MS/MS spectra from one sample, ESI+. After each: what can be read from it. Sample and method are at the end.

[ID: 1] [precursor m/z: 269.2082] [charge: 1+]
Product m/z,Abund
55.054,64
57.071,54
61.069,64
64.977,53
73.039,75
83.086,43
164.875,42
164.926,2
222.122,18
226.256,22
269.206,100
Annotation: By mass alone: 55.054 C4H7+.

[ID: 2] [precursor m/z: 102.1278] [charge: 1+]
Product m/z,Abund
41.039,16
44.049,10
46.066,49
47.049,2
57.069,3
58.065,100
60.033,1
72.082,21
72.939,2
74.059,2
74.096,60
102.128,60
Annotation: [M+H]+ of C6H15N, probably Triethylamine, CCN(CC)CC. Likely class: Organonitrogen compounds. Estimated probability 0.80.
Structure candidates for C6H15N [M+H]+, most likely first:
  Triethylamine, CCN(CC)CC (0.80)
  none of these (0.20)
Peaks:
  41.039 C3H5+ (loss of C3H11N)
  44.049 C2H6N+ (loss of C4H10)
  46.066 C2H8N+ (loss of C4H8)
  58.065 C3H8N+ (loss of C3H8)
  72.082 C4H10N+ (loss of C2H6)
  74.096 C4H12N+ (loss of C2H4)
  102.128 precursor

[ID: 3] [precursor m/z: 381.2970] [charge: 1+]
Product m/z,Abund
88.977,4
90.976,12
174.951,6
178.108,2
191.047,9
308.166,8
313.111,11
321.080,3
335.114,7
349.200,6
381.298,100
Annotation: Ion formula probably C21H42NaO4+.

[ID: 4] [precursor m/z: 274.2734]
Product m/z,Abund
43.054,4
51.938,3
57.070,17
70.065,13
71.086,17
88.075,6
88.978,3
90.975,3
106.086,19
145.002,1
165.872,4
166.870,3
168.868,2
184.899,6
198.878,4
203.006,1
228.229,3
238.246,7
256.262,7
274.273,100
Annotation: Likely formula C16H35NO2 ([M+H]+, ion C16H36NO2+). Estimated probability 0.87.
Structure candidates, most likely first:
  Lauryldiethanolamine, CCCCCCCCCCCCN(CCO)CCO as [M+H]+ (0.29)
  Palmitic acid, CCCCCCCCCCCCCCCC(=O)O as [M+NH4]+ (0.08)
  Methyl pentadecanoate, CCCCCCCCCCCCCCC(=O)OC as [M+NH4]+ (0.04)
  none of these (0.59)
Peaks:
  43.054 C3H7+
  57.070 C4H9+
  70.065 C4H8N+
  71.086 C5H11+
  88.075 C4H10NO+
  106.086 C4H12NO2+
  256.262 C16H34NO+ (loss of H2O)
  274.273 precursor

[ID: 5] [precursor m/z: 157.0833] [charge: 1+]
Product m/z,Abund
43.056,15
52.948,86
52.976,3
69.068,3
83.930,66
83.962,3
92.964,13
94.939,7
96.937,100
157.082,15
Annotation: Likely inorganic or metal-containing ion. Estimated probability 0.80.

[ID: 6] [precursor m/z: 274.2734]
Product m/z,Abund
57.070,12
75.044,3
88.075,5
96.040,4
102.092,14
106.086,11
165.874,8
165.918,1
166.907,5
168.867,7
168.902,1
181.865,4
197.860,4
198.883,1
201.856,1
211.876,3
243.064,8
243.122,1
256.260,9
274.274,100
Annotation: [M+H]+ of C16H35NO2; a weak lead is Lauryldiethanolamine, CCCCCCCCCCCCN(CCO)CCO or something close to it.

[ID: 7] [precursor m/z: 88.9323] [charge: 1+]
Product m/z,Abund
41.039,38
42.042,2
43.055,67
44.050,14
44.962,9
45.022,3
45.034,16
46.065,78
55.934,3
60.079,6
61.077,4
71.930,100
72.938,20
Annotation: Probably not a sample metabolite as such: iron adduct ion, FeHO2+. Estimated probability 0.97.

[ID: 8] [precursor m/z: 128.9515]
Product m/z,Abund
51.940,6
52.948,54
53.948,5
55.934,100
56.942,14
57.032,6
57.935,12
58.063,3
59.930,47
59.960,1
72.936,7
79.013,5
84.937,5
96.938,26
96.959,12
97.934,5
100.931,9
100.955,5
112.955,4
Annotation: Likely inorganic or metal-containing ion. Estimated probability 0.80.

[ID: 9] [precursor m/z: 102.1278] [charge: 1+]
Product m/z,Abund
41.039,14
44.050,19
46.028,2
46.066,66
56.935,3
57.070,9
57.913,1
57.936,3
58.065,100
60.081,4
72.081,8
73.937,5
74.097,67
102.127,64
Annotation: [M+H]+ of C6H15N, probably Triethylamine, CCN(CC)CC. Likely class: Organonitrogen compounds. Estimated probability 0.80.
Structure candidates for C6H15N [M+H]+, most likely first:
  Triethylamine, CCN(CC)CC (0.80)
  none of these (0.20)
Peaks:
  41.039 C3H5+ (loss of C3H11N)
  46.066 C2H8N+ (loss of C4H8)
  57.070 C4H9+ (loss of C2H7N)
  58.065 C3H8N+ (loss of C3H8)
  60.081 C3H10N+ (loss of C3H6)
  72.081 C4H10N+ (loss of C2H6)
  74.097 C4H12N+ (loss of C2H4)
  102.127 precursor

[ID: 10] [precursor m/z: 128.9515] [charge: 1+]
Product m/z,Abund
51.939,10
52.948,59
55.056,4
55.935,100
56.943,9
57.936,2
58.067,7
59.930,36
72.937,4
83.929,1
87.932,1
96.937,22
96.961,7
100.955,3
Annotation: Likely inorganic or metal-containing ion. Estimated probability 0.80.

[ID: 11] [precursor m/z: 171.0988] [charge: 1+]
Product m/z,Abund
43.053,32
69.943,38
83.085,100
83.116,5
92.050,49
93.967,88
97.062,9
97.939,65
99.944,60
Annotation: By mass alone: 43.053 C3H7+.

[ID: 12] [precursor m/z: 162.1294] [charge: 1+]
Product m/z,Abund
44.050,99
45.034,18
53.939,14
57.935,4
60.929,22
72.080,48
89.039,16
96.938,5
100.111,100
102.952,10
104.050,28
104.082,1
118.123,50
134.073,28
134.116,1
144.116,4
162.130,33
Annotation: By mass alone: 104.050 C7H6N+, 100.111 C6H14N+, 89.039 C7H5+, 72.080 C4H10N+, 44.050 C2H6N+.

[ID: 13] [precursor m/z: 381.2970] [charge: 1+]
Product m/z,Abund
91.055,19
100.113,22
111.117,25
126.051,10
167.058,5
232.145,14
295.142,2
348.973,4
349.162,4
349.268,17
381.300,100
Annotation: By mass alone: 111.117 C8H15+, 100.113 C6H14N+, 91.055 C7H7+.

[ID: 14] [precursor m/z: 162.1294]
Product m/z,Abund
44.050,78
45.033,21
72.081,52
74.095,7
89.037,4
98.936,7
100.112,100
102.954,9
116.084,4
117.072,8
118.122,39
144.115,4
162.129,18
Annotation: By mass alone: 100.112 C6H14N+, 72.081 C4H10N+, 44.050 C2H6N+.

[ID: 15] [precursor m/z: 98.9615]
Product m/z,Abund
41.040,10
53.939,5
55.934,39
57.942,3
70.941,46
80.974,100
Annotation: Likely inorganic or metal-containing ion. Estimated probability 0.80.

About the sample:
Source: Homo sapiens
Instrument: 6545 Q-TOF LC/MS
Dataset: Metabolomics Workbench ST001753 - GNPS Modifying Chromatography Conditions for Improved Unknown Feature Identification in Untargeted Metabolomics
Tags: GNPS
MassIVE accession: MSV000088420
